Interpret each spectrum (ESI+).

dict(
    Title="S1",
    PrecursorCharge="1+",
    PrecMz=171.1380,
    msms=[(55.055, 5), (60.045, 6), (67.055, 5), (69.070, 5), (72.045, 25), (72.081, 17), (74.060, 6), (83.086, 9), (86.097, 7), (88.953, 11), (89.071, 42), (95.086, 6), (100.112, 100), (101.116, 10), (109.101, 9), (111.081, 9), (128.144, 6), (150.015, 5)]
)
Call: C10H19O2+; most likely C10H18O2 as [M+H]+. No structure assigned. Much of the strong signal is not assigned to this ion. Retention time: 6.1 min.

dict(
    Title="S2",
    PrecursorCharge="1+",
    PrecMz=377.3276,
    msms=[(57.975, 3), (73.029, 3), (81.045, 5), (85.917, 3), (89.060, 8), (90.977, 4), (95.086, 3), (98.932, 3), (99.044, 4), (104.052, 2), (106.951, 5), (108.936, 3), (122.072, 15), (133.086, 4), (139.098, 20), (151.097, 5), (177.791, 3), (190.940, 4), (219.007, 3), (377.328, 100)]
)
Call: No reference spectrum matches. Formula: undetermined. Fragments with one fitting formula: 151.097 C6H15O4+, 139.098 C6H11N4+, 133.086 C6H13O3+, 122.072 C6H8N3+, 99.044 C5H7O2+, 95.086 C7H11+, 89.060 C4H9O2+, 81.045 C4H5N2+, 73.029 C3H5O2+. Retention time: 5.1 min.

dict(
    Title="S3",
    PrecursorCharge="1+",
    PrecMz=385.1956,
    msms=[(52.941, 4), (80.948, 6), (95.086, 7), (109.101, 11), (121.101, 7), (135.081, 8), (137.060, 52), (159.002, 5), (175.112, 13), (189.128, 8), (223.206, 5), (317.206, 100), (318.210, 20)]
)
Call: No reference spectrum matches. Formula: undetermined. Fragments with one fitting formula: 137.060 C8H9O2+, 135.081 C9H11O+, 121.101 C9H13+, 109.101 C8H13+, 95.086 C7H11+. Retention time: 5.3 min.
